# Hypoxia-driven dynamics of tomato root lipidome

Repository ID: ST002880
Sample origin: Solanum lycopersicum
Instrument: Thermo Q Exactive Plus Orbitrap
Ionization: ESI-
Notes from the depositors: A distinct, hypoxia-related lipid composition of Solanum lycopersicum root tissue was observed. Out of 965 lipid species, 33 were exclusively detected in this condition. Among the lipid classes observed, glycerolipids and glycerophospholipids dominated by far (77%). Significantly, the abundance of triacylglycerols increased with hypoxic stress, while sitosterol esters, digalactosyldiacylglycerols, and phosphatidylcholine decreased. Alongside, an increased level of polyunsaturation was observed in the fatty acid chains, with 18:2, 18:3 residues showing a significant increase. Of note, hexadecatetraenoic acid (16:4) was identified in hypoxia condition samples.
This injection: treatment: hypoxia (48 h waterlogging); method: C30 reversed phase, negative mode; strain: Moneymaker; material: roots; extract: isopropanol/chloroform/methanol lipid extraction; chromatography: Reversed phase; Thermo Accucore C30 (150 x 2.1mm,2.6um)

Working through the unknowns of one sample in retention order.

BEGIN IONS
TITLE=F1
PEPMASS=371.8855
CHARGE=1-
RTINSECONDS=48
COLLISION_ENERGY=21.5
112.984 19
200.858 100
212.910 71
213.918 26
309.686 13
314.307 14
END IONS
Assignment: Likely inorganic or metal-containing ion. Confidence 0.80.

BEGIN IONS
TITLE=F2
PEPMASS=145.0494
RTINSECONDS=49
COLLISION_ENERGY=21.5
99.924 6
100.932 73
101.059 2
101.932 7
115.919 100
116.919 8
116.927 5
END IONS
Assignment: Likely inorganic or metal-containing ion. Confidence 0.80. The spectrum may be mixed.

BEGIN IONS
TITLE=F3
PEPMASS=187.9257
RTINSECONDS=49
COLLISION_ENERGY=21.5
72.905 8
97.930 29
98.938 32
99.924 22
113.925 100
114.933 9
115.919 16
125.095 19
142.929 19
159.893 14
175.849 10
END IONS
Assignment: Likely inorganic or metal-containing ion. Confidence 0.80.

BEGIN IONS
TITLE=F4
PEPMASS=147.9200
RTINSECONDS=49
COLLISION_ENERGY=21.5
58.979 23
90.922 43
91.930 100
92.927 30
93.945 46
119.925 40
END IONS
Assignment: Likely inorganic or metal-containing ion. Confidence 0.80.

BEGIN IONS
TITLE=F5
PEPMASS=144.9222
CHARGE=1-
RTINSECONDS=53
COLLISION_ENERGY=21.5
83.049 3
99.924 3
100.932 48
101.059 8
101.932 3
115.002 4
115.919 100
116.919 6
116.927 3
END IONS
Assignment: Likely inorganic or metal-containing ion. Confidence 0.80.

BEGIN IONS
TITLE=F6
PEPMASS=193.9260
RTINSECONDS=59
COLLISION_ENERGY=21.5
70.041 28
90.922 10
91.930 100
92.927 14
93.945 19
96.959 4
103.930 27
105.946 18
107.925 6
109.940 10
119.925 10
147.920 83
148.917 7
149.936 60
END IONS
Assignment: Likely inorganic or metal-containing ion. Confidence 0.80.

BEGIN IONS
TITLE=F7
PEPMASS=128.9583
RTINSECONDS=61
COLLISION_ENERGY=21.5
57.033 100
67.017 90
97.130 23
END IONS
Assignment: Likely inorganic or metal-containing ion. This scan alone may not settle the call. Confidence 0.78.

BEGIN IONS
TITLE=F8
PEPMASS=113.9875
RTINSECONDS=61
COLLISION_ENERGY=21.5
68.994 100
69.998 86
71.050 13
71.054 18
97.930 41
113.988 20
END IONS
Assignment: Losses from the precursor: CO2 to 69.998. No confident formula. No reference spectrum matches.

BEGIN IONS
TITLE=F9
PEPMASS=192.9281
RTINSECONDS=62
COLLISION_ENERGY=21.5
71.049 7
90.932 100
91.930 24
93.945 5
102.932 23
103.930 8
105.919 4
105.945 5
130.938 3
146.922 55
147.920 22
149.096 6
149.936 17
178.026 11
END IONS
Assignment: Likely inorganic or metal-containing ion. Confidence 0.80. The spectrum may be mixed.

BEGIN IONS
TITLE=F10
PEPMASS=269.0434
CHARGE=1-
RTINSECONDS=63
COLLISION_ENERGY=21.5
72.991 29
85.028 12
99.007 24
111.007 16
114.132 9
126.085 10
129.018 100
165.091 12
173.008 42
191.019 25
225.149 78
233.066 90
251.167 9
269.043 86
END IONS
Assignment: Ion formula probably C9H14ClO7-.

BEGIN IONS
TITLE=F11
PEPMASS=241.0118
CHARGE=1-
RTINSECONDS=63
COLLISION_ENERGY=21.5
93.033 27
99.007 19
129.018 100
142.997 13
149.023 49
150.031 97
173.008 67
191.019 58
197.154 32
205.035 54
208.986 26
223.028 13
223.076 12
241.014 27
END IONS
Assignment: Losses from the precursor: CH4O to 208.986, HCl to 205.035. No confident formula. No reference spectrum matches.

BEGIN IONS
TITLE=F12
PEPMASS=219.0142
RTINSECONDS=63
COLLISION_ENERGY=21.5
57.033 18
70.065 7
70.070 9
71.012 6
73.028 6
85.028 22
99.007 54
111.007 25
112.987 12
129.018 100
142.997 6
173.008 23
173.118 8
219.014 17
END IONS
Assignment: Ion formula probably C7H7O8-. This ion alone may not settle the call.

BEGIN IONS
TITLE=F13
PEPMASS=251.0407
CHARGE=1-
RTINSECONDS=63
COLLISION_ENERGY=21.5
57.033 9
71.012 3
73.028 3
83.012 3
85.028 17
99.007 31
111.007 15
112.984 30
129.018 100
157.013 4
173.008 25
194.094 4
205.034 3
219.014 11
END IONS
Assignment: Composition C8H11O9-; not identified further.

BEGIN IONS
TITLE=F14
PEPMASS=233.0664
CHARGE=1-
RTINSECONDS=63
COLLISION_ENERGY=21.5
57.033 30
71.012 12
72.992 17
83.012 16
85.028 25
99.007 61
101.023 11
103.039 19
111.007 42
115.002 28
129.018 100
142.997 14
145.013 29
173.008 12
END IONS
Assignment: C9H13O7-; most likely C9H14O7 as [M-H]-. No structure assigned.

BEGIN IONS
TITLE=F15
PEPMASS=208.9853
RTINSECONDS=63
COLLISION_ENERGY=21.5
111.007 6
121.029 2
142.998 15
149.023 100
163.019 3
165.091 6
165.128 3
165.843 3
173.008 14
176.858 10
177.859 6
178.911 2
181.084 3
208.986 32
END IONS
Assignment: Ion formula probably C6H6ClO6-. This spectrum alone may not be enough to confirm it.
